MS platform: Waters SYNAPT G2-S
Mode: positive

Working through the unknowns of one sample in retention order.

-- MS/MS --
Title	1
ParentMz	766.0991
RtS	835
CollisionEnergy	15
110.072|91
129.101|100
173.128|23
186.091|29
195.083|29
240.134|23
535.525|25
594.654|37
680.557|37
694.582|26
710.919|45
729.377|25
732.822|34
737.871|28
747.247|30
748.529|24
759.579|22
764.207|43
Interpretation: Unassigned. The spectrum may be mixed.

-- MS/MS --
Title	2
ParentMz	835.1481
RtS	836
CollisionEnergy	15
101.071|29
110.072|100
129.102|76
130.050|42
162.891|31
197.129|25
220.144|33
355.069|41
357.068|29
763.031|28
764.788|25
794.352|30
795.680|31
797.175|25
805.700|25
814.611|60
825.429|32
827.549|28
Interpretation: Small ions: 130.050 C5H8NO3+, 129.102 C6H13N2O+, 101.071 C4H9N2O+. The spectrum may be mixed.

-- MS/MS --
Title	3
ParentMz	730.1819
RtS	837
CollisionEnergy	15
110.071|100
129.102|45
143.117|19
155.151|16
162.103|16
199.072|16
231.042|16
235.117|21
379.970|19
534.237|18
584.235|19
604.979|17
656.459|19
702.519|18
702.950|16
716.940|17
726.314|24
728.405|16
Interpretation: Small ions: 129.102 C6H13N2O+, 110.071 C5H8N3+. Commonly read as 110.071 (histidine immonium), though other structures fit. The spectrum may be mixed.

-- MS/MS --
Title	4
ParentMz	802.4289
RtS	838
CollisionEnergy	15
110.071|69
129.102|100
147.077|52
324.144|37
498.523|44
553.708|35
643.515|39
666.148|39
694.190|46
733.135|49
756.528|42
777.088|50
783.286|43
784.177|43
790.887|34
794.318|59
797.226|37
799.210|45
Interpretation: Small ions: 147.077 C5H11N2O3+, 129.102 C6H13N2O+, 110.071 C5H8N3+. Commonly read as 110.071 (histidine immonium), though other structures fit. The spectrum may be mixed.

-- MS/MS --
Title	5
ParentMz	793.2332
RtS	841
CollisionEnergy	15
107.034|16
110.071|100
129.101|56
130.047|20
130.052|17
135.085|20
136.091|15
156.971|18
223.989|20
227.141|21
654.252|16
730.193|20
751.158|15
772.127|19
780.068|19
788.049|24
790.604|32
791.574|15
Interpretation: Small ions: 110.071 C5H8N3+, 107.034 C3H7O4+. Commonly read as 110.071 (histidine immonium), though other structures fit. The spectrum may be mixed.

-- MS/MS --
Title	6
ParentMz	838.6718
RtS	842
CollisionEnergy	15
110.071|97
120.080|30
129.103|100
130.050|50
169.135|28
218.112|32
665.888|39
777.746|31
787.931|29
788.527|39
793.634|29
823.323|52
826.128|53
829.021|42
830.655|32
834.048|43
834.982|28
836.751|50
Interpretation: Small ions: 130.050 C5H8NO3+, 129.103 C6H13N2O+, 110.071 C5H8N3+. Commonly read as 110.071 (histidine immonium), though other structures fit. The spectrum may be mixed.

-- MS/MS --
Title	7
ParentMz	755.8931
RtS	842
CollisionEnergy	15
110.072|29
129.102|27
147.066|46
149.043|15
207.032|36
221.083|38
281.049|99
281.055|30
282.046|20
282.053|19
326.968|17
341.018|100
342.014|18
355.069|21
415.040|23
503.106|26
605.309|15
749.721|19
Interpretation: Small ions: 129.102 C6H13N2O+, 110.072 C5H8N3+. Commonly read as 110.072 (histidine immonium), though other structures fit. The spectrum may be mixed.

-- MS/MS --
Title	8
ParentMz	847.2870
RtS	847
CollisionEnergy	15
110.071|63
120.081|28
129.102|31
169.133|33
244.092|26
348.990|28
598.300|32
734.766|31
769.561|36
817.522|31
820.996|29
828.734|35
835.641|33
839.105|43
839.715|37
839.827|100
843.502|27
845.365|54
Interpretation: Small ions: 129.102 C6H13N2O+, 120.081 C8H10N+, 110.071 C5H8N3+. Commonly read as 120.081 (phenylalanine immonium), 110.071 (histidine immonium), though other structures fit. The spectrum may be mixed.

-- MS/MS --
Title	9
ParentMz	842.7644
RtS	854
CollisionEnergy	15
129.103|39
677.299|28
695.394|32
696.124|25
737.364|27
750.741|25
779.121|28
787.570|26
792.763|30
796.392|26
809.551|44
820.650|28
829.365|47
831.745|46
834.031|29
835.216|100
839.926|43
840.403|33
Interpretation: No annotation. The spectrum may be mixed.

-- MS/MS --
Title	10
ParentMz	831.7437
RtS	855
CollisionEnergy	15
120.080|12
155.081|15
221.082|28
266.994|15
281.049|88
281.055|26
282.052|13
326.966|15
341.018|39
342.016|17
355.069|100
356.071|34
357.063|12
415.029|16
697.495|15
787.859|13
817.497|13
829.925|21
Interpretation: Small ions: 155.081 C7H11N2O2+, 120.080 C8H10N+. The spectrum may be mixed.

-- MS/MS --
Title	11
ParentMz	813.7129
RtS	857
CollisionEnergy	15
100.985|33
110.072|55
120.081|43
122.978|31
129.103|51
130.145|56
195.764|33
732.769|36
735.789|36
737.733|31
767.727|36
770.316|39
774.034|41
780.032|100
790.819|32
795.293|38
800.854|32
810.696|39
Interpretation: Small ions: 129.103 C6H13N2O+, 120.081 C8H10N+. Commonly read as 120.081 (phenylalanine immonium), though other structures fit. The spectrum may be mixed.

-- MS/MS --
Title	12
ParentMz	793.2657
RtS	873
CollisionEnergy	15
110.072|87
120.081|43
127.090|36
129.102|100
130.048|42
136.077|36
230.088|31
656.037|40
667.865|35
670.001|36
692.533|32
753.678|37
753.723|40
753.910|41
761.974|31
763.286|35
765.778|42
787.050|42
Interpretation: Small ions: 129.102 C6H13N2O+, 110.072 C5H8N3+. Commonly read as 110.072 (histidine immonium), though other structures fit. The spectrum may be mixed.

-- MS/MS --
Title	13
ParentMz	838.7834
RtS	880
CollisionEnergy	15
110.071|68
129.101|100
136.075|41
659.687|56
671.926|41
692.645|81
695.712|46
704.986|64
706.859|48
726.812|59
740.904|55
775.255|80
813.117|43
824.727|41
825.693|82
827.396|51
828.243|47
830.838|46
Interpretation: Tentative composition C52H104NO6+. Much of the strong signal is not assigned to this ion. The spectrum may be mixed.

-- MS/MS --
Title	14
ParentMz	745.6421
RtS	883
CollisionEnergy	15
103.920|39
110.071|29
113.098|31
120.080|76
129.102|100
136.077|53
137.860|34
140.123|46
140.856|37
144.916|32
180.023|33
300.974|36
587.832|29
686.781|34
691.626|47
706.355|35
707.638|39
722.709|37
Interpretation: Small ions: 129.102 C6H13N2O+. The spectrum may be mixed.

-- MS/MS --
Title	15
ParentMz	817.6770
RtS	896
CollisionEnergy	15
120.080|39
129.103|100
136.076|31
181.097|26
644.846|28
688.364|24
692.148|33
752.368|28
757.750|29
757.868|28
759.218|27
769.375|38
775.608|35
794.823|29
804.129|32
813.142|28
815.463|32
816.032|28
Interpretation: Small ions: 136.076 C8H10NO+, 120.080 C8H10N+. Commonly read as 136.076 (tyrosine immonium), 120.080 (phenylalanine immonium), though other structures fit. The spectrum may be mixed.

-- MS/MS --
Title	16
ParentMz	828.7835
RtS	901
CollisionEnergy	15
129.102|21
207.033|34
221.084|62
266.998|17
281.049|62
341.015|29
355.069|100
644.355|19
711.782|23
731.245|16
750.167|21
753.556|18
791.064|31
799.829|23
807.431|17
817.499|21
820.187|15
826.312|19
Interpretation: Small ions: 129.102 C6H13N2O+. The spectrum may be mixed.

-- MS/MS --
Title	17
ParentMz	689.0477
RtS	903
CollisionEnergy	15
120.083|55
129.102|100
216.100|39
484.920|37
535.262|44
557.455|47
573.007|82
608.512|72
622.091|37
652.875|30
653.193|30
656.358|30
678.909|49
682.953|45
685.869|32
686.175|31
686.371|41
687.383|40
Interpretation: Small ions: 129.102 C6H13N2O+. The spectrum may be mixed.

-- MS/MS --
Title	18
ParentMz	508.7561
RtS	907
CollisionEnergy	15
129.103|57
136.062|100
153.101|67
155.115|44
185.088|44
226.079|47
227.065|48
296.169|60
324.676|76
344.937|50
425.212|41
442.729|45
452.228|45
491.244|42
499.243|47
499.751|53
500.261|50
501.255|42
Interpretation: Likely multiply charged ion. This ion alone may not settle the call. The spectrum may be mixed.

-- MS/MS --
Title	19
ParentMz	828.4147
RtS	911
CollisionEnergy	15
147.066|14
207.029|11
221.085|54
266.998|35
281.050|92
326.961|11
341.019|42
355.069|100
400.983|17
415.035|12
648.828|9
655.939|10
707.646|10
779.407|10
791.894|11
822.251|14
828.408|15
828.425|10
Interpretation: Small ions: 147.066 C7H7N4+. The spectrum may be mixed.

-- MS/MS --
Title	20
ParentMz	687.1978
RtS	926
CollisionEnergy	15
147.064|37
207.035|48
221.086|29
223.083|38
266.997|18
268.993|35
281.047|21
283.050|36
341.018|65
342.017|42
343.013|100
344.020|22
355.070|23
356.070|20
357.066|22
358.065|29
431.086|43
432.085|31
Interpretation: No confident match or formula. The spectrum may be mixed.

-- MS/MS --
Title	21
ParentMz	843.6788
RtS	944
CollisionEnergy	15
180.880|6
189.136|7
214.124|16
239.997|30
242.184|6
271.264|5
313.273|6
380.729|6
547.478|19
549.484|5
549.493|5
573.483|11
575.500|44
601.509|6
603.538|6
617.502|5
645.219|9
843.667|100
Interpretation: Tentative composition C51H96KO6+. This ion alone may not settle the call.

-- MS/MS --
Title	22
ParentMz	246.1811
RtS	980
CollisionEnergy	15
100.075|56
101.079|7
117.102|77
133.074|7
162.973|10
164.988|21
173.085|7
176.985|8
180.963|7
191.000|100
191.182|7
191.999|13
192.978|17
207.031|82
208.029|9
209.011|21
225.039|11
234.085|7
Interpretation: Small ions: 117.102 C5H13N2O+, 100.075 C5H10NO+.

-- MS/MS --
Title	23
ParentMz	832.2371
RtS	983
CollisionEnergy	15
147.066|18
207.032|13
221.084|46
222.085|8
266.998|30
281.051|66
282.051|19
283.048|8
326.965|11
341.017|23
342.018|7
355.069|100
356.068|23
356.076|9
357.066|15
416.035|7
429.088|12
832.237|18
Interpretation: Small ions: 147.066 C7H7N4+.

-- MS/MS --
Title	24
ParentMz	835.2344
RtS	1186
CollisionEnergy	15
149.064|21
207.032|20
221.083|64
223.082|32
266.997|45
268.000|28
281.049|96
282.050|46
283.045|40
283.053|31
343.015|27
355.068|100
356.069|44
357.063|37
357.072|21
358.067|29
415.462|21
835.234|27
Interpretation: Unassigned.

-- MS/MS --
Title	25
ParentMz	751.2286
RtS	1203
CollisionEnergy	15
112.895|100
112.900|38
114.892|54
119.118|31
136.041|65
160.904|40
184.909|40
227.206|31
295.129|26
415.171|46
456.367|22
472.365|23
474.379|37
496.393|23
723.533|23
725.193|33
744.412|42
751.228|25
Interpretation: Small ions: 119.118 C5H15N2O+.
